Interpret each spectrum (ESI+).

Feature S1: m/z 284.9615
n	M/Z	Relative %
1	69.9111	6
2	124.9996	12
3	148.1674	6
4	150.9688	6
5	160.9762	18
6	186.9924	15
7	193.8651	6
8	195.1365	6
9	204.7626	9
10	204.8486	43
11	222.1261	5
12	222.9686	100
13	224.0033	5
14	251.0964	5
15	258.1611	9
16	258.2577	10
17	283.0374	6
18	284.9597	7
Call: [M+H]+ of C6H12Cl3O4P, probably Tris(2-chloroethyl) phosphate, O=P(OCCCl)(OCCCl)OCCCl. Class: Organic phosphoric acids and derivatives. A better scan would help confirm this. (p = 0.81). Elutes at 14.4 min.
Chance of each structure for C6H12Cl3O4P [M+H]+: 0.81 Tris(2-chloroethyl) phosphate, O=P(OCCCl)(OCCCl)OCCCl; 0.19 other

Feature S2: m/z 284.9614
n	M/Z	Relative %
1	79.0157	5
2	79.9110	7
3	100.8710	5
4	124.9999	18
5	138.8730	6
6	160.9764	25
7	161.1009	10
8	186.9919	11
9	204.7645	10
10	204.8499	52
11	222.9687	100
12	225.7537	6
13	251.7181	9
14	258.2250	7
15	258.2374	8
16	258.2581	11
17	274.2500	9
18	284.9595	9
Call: [M+H]+ of C6H12Cl3O4P, probably Tris(2-chloroethyl) phosphate, O=P(OCCCl)(OCCCl)OCCCl. Class: Organic phosphoric acids and derivatives. A better scan would help confirm this. (p = 0.81). Elutes at 14.0 min.
Chance of each structure for C6H12Cl3O4P [M+H]+: 0.81 Tris(2-chloroethyl) phosphate, O=P(OCCCl)(OCCCl)OCCCl; 0.19 other

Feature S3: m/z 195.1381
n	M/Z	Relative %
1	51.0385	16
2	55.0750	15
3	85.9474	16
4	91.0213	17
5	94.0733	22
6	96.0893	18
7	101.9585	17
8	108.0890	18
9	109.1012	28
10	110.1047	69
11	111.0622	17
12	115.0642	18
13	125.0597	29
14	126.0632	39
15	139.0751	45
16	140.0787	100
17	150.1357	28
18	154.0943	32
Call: Ion formula C12H19O2+; adduct and structure open. A better scan would help confirm this. Some main peaks are unassigned, so the spectrum may be mixed. Elutes at 11.7 min.

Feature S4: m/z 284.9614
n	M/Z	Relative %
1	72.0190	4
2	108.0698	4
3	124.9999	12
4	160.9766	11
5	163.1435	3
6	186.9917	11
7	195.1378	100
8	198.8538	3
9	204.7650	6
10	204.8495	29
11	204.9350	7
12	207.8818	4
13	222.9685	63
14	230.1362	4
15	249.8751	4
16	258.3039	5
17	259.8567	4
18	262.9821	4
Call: Ion formula C6H13Cl3O4P+; adduct and structure open. Some main peaks are unassigned, so the spectrum may be mixed. Elutes at 11.4 min.

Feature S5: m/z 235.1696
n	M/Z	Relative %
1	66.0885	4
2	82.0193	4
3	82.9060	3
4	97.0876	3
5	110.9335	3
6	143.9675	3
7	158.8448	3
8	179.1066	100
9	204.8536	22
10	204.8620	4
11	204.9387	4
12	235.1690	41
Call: Ion formula probably C15H23O2+. A better scan would help confirm this. (p = 0.72). Elutes at 13.6 min.

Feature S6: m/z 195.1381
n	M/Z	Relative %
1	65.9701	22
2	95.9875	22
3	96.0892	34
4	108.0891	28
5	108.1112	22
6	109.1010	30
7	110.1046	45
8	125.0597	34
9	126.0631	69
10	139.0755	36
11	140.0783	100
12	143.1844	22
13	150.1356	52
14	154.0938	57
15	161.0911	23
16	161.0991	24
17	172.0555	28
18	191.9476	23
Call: Ion formula C12H19O2+; adduct and structure open. A better scan would help confirm this. Some main peaks are unassigned, so the spectrum may be mixed. Elutes at 11.7 min.

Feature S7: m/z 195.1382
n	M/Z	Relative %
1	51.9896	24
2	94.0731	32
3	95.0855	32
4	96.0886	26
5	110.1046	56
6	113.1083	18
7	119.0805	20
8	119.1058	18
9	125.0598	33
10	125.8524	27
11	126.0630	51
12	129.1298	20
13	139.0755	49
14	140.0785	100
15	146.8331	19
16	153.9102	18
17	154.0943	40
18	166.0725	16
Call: Ion formula C12H19O2+; adduct and structure open. A better scan would help confirm this. Some main peaks are unassigned, so the spectrum may be mixed. Elutes at 11.6 min.

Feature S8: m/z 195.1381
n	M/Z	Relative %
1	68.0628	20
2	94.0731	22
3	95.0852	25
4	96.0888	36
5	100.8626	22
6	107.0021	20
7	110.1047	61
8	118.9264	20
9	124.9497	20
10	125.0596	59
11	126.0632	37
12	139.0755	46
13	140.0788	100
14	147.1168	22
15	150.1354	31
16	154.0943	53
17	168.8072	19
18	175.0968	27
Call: Ion formula C12H19O2+; adduct and structure open. A better scan would help confirm this. Some main peaks are unassigned, so the spectrum may be mixed. Elutes at 11.6 min.

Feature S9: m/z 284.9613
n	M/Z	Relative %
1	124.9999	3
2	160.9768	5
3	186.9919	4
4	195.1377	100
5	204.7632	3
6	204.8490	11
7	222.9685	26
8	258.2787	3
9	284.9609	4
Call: Ion formula C6H13Cl3O4P+; adduct and structure open. Some main peaks are unassigned, so the spectrum may be mixed. Elutes at 11.5 min.

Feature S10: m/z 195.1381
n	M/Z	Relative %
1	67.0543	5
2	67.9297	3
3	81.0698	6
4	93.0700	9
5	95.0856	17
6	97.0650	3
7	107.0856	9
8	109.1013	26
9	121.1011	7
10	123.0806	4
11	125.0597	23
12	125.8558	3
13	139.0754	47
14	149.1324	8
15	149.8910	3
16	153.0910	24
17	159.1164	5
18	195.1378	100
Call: Assigned ions: 153.0910 C9H13O2+, 139.0754 C8H11O2+, 125.0597 C7H9O2+, 109.1013 C8H13+, 107.0856 C8H11+, 95.0856 C7H11+. C12H19O2+; most likely C12H18O2 as [M+H]+. No structure assigned. (p = 0.89). Elutes at 11.8 min.

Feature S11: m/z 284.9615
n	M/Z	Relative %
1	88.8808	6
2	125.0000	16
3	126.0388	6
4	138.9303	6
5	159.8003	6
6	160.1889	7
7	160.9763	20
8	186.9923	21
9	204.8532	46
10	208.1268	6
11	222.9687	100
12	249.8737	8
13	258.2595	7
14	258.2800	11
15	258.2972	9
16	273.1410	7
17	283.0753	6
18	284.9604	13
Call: [M+H]+ of C6H12Cl3O4P, probably Tris(2-chloroethyl) phosphate, O=P(OCCCl)(OCCCl)OCCCl. Class: Organic phosphoric acids and derivatives. (p = 0.87). Elutes at 13.9 min.
Chance of each structure for C6H12Cl3O4P [M+H]+: 0.87 Tris(2-chloroethyl) phosphate, O=P(OCCCl)(OCCCl)OCCCl; 0.13 other

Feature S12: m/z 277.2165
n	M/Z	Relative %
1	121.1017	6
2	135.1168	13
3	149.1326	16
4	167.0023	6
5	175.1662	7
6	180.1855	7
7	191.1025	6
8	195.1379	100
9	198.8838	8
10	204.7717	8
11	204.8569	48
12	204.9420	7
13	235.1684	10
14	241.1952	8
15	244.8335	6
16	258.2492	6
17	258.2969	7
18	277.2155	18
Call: Ion formula C18H29O2+; adduct and structure open. A better scan would help confirm this. (p = 0.98). Elutes at 11.9 min.

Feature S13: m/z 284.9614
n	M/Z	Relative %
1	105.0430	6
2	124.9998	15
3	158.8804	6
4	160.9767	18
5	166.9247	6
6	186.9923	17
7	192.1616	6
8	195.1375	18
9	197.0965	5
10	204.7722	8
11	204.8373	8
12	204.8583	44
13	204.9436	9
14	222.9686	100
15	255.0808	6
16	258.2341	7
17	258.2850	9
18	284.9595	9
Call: [M+H]+ of C6H12Cl3O4P, probably Tris(2-chloroethyl) phosphate, O=P(OCCCl)(OCCCl)OCCCl. Class: Organic phosphoric acids and derivatives. A better scan would help confirm this. (p = 0.87). Elutes at 12.2 min.
Chance of each structure for C6H12Cl3O4P [M+H]+: 0.87 Tris(2-chloroethyl) phosphate, O=P(OCCCl)(OCCCl)OCCCl; 0.13 other

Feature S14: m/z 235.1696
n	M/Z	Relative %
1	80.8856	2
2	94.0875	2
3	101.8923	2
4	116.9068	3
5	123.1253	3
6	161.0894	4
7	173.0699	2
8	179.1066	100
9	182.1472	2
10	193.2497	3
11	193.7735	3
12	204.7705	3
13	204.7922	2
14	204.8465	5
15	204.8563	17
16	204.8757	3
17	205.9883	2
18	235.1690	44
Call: Ion formula probably C15H23O2+. A better scan would help confirm this. (p = 0.72). Elutes at 13.3 min.

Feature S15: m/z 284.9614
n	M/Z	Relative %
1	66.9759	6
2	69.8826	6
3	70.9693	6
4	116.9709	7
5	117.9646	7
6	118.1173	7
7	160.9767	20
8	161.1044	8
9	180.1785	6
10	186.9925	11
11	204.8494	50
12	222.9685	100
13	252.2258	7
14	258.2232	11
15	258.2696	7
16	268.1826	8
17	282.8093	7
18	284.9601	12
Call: [M+H]+ of C6H12Cl3O4P; best candidate, uncertain: Tris(2-chloroethyl) phosphate, O=P(OCCCl)(OCCCl)OCCCl. Class: Organic phosphoric acids and derivatives. (p = 0.54). Elutes at 14.1 min.
Chance of each structure for C6H12Cl3O4P [M+H]+: 0.54 Tris(2-chloroethyl) phosphate, O=P(OCCCl)(OCCCl)OCCCl; 0.46 other

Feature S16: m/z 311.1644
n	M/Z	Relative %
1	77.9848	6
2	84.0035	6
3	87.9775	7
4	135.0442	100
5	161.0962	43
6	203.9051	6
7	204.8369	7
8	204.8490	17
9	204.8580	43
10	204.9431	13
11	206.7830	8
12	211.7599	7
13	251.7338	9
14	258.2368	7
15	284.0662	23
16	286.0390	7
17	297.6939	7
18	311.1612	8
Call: Assigned ions: 161.0962 C11H13O+, 135.0442 C8H7O2+. Tentatively Avobenzone, COc1ccc(C(=O)CC(=O)c2ccc(C(C)(C)C)cc2)cc1 or a related isomer (C20H22O3, [M+H]+). (p = 0.67). Elutes at 14.1 min.
Chance of each structure for C20H22O3 [M+H]+: 0.44 Avobenzone, COc1ccc(C(=O)CC(=O)c2ccc(C(C)(C)C)cc2)cc1; 0.56 other

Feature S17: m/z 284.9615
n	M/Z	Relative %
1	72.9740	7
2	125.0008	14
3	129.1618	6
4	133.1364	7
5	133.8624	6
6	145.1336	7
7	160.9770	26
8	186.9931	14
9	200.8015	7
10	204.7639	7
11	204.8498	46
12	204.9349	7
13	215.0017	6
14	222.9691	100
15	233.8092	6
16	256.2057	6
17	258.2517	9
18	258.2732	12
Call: Ion formula C6H13Cl3O4P+; adduct and structure open. Elutes at 14.0 min.

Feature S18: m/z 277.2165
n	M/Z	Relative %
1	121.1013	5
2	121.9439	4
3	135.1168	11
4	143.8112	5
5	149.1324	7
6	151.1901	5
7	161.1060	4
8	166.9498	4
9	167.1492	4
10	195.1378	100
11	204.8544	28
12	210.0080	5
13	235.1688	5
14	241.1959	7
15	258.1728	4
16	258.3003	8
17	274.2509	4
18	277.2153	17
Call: Ion formula C18H29O2+; adduct and structure open. A better scan would help confirm this. (p = 0.98). Elutes at 11.8 min.

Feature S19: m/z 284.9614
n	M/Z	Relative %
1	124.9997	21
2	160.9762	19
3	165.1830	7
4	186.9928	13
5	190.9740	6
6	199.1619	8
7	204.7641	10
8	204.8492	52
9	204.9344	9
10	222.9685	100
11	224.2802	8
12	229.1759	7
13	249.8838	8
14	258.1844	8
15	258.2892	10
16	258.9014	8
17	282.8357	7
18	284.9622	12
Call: [M+H]+ of C6H12Cl3O4P, probably Tris(2-chloroethyl) phosphate, O=P(OCCCl)(OCCCl)OCCCl. Class: Organic phosphoric acids and derivatives. (p = 0.87). Elutes at 14.9 min.
Chance of each structure for C6H12Cl3O4P [M+H]+: 0.87 Tris(2-chloroethyl) phosphate, O=P(OCCCl)(OCCCl)OCCCl; 0.13 other

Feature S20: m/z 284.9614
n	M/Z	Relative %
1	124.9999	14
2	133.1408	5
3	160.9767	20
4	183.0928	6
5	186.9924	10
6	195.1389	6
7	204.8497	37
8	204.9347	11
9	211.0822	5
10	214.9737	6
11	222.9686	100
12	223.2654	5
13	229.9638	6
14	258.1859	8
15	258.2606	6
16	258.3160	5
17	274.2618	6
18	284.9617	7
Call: [M+H]+ of C6H12Cl3O4P; best candidate, uncertain: Tris(2-chloroethyl) phosphate, O=P(OCCCl)(OCCCl)OCCCl. Class: Organic phosphoric acids and derivatives. (p = 0.62). Elutes at 14.5 min.
Chance of each structure for C6H12Cl3O4P [M+H]+: 0.62 Tris(2-chloroethyl) phosphate, O=P(OCCCl)(OCCCl)OCCCl; 0.38 other

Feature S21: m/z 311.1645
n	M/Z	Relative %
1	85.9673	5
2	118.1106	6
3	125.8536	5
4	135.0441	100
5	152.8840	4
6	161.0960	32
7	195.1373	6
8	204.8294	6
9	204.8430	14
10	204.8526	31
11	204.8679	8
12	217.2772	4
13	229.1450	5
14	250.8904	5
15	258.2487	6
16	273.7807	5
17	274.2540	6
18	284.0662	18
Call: Peaks explained: 195.1373 C12H19O2+, 161.0960 C11H13O+, 135.0441 C8H7O2+. Tentatively Avobenzone, COc1ccc(C(=O)CC(=O)c2ccc(C(C)(C)C)cc2)cc1 or a related isomer (C20H22O3, [M+H]+). Class: Linear 1,3-diarylpropanoids. (p = 0.61). Elutes at 14.2 min.
Chance of each structure for C20H22O3 [M+H]+: 0.44 Avobenzone, COc1ccc(C(=O)CC(=O)c2ccc(C(C)(C)C)cc2)cc1; 0.56 other

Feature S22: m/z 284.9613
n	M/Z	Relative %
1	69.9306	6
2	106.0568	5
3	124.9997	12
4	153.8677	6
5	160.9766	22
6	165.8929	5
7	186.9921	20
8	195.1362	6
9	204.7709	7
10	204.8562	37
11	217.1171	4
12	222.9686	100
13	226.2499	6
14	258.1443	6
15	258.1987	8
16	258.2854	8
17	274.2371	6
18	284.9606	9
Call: [M+H]+ of C6H12Cl3O4P, probably Tris(2-chloroethyl) phosphate, O=P(OCCCl)(OCCCl)OCCCl. Class: Organic phosphoric acids and derivatives. A better scan would help confirm this. (p = 0.81). Elutes at 13.9 min.
Chance of each structure for C6H12Cl3O4P [M+H]+: 0.81 Tris(2-chloroethyl) phosphate, O=P(OCCCl)(OCCCl)OCCCl; 0.19 other

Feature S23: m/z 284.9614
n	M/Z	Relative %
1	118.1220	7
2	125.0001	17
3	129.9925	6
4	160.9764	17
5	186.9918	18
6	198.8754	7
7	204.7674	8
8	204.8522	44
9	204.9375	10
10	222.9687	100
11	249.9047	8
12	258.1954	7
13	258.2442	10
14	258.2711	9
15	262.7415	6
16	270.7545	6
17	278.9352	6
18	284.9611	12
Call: [M+H]+ of C6H12Cl3O4P, probably Tris(2-chloroethyl) phosphate, O=P(OCCCl)(OCCCl)OCCCl. Class: Organic phosphoric acids and derivatives. (p = 0.87). Elutes at 14.5 min.
Chance of each structure for C6H12Cl3O4P [M+H]+: 0.87 Tris(2-chloroethyl) phosphate, O=P(OCCCl)(OCCCl)OCCCl; 0.13 other

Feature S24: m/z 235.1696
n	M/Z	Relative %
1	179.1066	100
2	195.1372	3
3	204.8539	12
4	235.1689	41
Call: Ion formula probably C15H23O2+. (p = 0.74). Elutes at 13.4 min.

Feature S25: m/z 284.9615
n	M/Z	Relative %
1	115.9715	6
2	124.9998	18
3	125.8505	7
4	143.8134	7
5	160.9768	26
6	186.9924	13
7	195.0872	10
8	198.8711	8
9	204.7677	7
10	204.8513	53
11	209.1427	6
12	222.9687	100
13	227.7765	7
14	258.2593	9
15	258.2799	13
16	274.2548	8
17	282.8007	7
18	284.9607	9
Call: [M+H]+ of C6H12Cl3O4P, probably Tris(2-chloroethyl) phosphate, O=P(OCCCl)(OCCCl)OCCCl. Class: Organic phosphoric acids and derivatives. (p = 0.87). Elutes at 14.9 min.
Chance of each structure for C6H12Cl3O4P [M+H]+: 0.87 Tris(2-chloroethyl) phosphate, O=P(OCCCl)(OCCCl)OCCCl; 0.13 other

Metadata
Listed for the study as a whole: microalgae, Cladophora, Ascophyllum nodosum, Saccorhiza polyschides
Acquired on: LTQ Orbitrap
Strain: CCAP 11-88
Material: microalgal culture extract
Extract: ethyl acetate
Study: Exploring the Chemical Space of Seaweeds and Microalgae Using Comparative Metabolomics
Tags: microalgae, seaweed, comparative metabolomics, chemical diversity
